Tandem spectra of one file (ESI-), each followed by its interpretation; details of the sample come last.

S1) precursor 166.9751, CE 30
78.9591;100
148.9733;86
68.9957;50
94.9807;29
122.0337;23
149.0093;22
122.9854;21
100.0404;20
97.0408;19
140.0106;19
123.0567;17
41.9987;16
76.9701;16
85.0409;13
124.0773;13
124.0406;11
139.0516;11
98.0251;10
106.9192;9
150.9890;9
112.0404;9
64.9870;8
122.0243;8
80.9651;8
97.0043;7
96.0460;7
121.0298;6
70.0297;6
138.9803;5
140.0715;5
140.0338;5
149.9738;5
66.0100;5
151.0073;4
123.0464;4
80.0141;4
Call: Unassigned. The spectrum may be mixed. tR 5.2 min.

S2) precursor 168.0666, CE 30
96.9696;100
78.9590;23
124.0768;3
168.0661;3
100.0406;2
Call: Ion formula probably C8H10NO3-. This scan alone may not settle the call. Much of the strong signal is not assigned to this ion. The spectrum may be mixed. tR 5.2 min.

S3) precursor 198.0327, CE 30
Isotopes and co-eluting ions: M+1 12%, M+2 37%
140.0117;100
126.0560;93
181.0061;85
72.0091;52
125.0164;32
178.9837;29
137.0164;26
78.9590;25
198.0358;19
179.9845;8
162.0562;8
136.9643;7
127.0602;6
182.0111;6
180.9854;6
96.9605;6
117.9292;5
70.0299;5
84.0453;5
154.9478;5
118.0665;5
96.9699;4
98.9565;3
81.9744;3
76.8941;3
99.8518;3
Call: Likely formula C9H10ClNO2 ([M-H]-, ion C9H9ClNO2-). Class: Carboxylic acids and derivatives. (p = 0.96). tR 5.3 min.
Possible structures for C9H10ClNO2 [M-H]- (probability): 2-Chloro-phenylalanine, NC(Cc1ccccc1Cl)C(=O)O (0.57); 3-chloro-phenylalanine, NC(Cc1cccc(Cl)c1)C(=O)O (0.04); other (0.39)

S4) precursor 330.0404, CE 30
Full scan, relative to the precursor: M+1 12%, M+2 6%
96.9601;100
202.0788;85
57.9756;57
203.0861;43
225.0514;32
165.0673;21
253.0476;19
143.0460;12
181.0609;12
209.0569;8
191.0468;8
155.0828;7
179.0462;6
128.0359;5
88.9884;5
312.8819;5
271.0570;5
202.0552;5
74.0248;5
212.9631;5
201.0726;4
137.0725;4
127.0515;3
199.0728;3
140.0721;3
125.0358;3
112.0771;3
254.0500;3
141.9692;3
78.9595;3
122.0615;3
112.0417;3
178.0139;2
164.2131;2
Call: Likely formula C11H13N3O7S ([M-H]-, ion C11H12N3O7S-). This scan alone may not settle the call. (p = 0.86). tR 5.3 min.

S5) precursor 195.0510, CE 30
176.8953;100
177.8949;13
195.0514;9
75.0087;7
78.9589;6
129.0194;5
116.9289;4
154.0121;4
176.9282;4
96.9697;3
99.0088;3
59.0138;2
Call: The ion is C6H11O7-. This scan alone may not settle the call. The spectrum may be mixed. tR 5.2 min.

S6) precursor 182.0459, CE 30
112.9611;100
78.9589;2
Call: Ion formula probably C8H8NO4-. Another ion of the same compound would help confirm this. Much of the strong signal is not assigned to this ion. tR 5.3 min.

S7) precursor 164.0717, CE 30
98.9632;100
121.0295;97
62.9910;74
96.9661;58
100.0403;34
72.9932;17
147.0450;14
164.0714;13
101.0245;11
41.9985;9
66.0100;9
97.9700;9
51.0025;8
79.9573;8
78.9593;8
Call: The ion is C9H10NO2-. The spectrum may be mixed. tR 5.2 min.

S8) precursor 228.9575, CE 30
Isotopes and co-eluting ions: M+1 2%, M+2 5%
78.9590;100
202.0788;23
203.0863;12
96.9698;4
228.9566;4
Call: Formula candidates: C5H6ClO6S- 0.76. tR 5.3 min.

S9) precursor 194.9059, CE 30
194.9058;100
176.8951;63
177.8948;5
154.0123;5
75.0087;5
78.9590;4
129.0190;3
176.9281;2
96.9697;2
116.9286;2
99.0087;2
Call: Likely inorganic or metal-containing ion. (p = 0.80). tR 5.2 min.

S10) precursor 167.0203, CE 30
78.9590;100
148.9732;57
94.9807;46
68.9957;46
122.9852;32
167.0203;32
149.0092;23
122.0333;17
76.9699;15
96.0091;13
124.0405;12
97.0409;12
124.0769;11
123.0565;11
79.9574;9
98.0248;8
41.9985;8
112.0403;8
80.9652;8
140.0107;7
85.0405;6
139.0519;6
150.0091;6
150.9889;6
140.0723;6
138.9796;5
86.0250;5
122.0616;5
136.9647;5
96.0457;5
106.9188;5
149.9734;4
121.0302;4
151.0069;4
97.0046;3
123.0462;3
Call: Likely inorganic or metal-containing ion. (p = 0.80) The spectrum may be mixed. tR 5.3 min.

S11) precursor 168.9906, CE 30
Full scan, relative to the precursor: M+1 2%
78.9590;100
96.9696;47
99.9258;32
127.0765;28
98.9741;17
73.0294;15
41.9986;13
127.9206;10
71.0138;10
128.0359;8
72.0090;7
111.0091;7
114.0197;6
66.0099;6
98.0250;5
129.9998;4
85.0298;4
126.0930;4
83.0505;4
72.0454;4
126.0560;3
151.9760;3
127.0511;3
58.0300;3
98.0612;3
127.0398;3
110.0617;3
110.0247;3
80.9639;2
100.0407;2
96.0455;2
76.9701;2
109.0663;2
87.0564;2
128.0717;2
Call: [M-H]- of C3H7O6P; best candidate, uncertain: Glyceraldehyde 3-phosphate, O=CC(O)COP(=O)(O)O. (p = 0.50). tR 5.2 min.
Possible structures for C3H7O6P [M-H]- (probability): Glyceraldehyde 3-phosphate, O=CC(O)COP(=O)(O)O (0.50); Dihydroxyacetone phosphate, O=C(CO)COP(=O)(O)O (0.07); other (0.43)

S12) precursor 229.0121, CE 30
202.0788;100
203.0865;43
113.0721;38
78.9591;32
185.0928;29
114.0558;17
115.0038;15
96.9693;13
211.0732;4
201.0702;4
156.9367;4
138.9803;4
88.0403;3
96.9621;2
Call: By mass alone: 115.0038 C4H3O4-. The spectrum may be mixed. tR 5.2 min.

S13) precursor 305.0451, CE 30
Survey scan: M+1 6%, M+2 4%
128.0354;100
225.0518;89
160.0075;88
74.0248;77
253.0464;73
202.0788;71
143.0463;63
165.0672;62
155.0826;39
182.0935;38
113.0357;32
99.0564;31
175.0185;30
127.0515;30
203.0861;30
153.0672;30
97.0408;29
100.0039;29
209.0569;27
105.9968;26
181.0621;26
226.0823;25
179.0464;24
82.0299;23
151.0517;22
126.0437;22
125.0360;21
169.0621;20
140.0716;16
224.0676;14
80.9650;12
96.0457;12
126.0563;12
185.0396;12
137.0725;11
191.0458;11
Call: Ion formula probably C10H13N2O7S-. (p = 0.68). tR 5.2 min.

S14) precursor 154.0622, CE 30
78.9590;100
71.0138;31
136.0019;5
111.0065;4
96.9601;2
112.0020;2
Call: Ion formula probably C6H8N3O2-. Much of the strong signal is not assigned to this ion. The spectrum may be mixed. tR 5.2 min.

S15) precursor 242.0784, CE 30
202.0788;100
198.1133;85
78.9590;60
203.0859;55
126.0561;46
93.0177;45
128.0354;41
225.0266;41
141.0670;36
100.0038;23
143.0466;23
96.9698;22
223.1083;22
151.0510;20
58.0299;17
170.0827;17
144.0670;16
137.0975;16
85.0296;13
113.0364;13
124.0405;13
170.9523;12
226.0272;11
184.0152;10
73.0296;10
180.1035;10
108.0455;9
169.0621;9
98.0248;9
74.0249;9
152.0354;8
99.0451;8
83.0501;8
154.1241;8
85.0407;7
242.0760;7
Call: By mass alone: 141.0670 C6H9N2O2-, 128.0354 C5H6NO3-, 126.0561 C6H8NO2-. The spectrum may be mixed. tR 5.2 min.

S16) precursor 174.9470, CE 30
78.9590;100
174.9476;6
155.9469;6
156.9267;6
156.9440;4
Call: Likely inorganic or metal-containing ion. (p = 0.80). tR 5.2 min.

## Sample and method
Instrument: Thermo Orbitrap Exploris 120
Sample: run type: pooled QC; chromatography: HILIC; ACQUITY UPLC BEH Amide (150 x 2.1 mm, 1.7 μm); material: Tumor cells
Data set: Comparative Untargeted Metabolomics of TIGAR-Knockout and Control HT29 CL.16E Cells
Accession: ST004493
